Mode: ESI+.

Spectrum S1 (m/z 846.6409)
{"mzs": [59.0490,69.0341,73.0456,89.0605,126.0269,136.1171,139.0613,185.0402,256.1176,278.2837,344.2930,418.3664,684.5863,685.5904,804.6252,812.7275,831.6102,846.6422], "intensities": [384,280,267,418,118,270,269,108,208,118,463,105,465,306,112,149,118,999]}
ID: Mass differences fit C6H10O5 to 684.5863. Small ions: 89.0605 C4H9O2+, 69.0341 C4H5O+, 59.0490 C3H7O+. No confident formula. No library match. It comes off at 764 s.

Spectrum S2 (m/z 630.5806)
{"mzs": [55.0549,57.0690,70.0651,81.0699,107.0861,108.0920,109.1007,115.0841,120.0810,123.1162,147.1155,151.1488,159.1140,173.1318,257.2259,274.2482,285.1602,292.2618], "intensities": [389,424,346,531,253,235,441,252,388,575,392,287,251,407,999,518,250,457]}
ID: Ranked ion formulas (unconfirmed): C41H76NO3+ (score 0.69, explains 69%). Under C41H76NO3+: fragment formulas: 292.2618 C19H34NO+, 257.2259 C19H29+, 173.1318 C13H17+, 151.1488 C11H19+, 123.1162 C9H15+, 120.0810 C8H10N+, 109.1007 C8H13+, 107.0861 C8H11+, 81.0699 C6H9+, 70.0651 C4H8N+, 57.0690 C4H9+, 55.0549 C4H7+. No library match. It comes off at 721 s.

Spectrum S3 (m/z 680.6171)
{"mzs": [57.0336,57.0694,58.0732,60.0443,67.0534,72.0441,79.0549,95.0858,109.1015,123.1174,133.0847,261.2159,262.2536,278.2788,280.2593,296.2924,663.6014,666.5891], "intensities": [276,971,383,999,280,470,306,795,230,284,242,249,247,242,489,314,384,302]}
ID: Ion formula probably C42H82NO5+. Estimated probability 0.58. It comes off at 736 s.
Chance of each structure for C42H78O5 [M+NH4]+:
10% CCCCCCCCC=CCCCCCCCC(=O)OCC(CC)(CO)COC(=O)CCCCCCCC=CCCCCCCCC
90% something else
Annotated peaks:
57.0336: C3H5O+
57.0694: C4H9+
60.0443: C2H6NO+
67.0534: C5H7+
72.0441: C3H6NO+
79.0549: C6H7+
95.0858: C7H11+
109.1015: C8H13+
123.1174: C9H15+
262.2536: C18H32N+

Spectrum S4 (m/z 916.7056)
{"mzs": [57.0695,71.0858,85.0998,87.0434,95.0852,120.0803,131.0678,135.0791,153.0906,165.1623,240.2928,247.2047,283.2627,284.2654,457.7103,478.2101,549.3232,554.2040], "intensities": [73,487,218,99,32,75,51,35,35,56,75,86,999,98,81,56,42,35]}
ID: Small ions: 120.0803 C8H10N+, 87.0434 C4H7O2+, 71.0858 C5H11+, 57.0695 C4H9+. No confident formula. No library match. It comes off at 679 s.

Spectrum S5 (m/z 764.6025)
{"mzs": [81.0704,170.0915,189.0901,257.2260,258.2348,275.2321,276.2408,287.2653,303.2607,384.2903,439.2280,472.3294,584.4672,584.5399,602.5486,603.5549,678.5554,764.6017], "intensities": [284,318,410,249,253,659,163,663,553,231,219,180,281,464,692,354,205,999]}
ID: Ion formula probably C45H82NO8+. It comes off at 654 s.

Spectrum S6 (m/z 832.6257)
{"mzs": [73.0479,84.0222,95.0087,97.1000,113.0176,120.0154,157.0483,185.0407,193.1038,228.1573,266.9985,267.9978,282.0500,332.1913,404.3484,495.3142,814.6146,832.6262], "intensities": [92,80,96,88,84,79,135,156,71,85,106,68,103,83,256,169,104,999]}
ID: Mass differences fit H2O to 814.6146. No confident formula. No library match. It comes off at 714 s.

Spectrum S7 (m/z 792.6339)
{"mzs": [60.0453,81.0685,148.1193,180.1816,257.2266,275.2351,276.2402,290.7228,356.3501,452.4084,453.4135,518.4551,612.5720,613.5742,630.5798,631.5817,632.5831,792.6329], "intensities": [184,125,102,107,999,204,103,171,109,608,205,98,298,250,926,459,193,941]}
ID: A weak lead: HexCer 41:4;O2, C47H85NO8, [M+H]+. Estimated probability 0.57. It comes off at 716 s.
Annotated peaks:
60.0453: C2H6NO+
257.2266: C19H29+
356.3501: C22H46NO2+
452.4084: C28H54NO3+
518.4551: C33H60NO3+
612.5720: C41H74NO2+
613.5742: C38H77O5+
630.5798: C41H76NO3+
792.6329: precursor

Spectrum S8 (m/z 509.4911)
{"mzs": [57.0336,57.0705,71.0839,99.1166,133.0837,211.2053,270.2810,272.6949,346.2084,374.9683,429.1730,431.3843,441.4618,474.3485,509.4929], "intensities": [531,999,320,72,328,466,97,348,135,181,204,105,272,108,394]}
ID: Small ions: 99.1166 C7H15+, 57.0705 C4H9+, 57.0336 C3H5O+. Ranked ion formulas (unconfirmed): C33H65O3+ (score 0.24, explains 38%). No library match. It comes off at 860 s.

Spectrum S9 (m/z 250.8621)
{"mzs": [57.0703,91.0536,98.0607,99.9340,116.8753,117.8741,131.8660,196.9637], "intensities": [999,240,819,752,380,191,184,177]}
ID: No confident formula. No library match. It comes off at 882 s.

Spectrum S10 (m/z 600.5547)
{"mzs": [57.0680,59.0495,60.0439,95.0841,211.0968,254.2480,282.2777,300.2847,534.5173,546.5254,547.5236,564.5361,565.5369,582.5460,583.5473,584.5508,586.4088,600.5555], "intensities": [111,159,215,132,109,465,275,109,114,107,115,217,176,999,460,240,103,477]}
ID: C36H74NO5+; most likely C36H73NO5 as [M+H]+. No structure assigned. Likely class: Sphingolipids. Estimated probability 0.82. It comes off at 682 s.
Annotated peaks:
59.0495: C3H7O+
60.0439: C2H6NO+
254.2480: C16H32NO+
282.2777: C18H36NO+
546.5254: C36H68NO2+ (3 H2O lost)
564.5361: C36H70NO3+ (2 H2O lost)
582.5460: C36H72NO4+ (H2O lost)
600.5555: precursor

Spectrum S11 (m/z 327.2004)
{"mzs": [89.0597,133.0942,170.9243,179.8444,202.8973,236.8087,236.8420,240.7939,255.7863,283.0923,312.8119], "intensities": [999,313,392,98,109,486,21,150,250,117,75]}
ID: Ion formula probably C14H31O8+. Possibly formed in the source. Much of the strong signal is not assigned to this ion. It comes off at 908 s.

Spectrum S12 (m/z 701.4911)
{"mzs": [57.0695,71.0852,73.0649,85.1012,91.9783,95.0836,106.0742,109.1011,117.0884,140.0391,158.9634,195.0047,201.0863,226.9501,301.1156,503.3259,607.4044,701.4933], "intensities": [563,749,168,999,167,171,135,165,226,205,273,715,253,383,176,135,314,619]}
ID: Small ions: 109.1011 C8H13+, 85.1012 C6H13+, 73.0649 C4H9O+, 71.0852 C5H11+, 57.0695 C4H9+. No confident formula. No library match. It comes off at 865 s.

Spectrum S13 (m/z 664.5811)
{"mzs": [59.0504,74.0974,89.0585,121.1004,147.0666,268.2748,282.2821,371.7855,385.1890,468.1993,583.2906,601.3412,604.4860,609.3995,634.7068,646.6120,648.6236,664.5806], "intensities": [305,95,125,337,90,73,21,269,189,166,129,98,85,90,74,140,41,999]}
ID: Ion formula probably C39H79NNaO5+. Another ion of the same compound would help confirm this. It comes off at 855 s.

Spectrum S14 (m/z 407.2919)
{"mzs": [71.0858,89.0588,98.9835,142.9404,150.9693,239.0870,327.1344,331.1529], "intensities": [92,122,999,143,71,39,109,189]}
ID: Small ions: 89.0588 C4H9O2+, 71.0858 C5H11+. Ranked ion formulas (unconfirmed): C21H44O5P+ (score 0.17, explains 51%). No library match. It comes off at 862 s.

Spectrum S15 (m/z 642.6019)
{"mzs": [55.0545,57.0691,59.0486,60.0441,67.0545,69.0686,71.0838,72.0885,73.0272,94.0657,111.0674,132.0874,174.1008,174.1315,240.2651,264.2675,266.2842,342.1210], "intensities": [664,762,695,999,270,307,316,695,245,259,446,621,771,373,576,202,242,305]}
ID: Ion formula probably C39H80NO5+. It comes off at 702 s.

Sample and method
Source: Tunicata
Mass spectrometer: 6545 Q-TOF LC/MS
Preparation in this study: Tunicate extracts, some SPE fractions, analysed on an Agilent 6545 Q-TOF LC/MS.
Method: Agilent 6545 Q-TOF LC/MS
Material: tunicate
Project: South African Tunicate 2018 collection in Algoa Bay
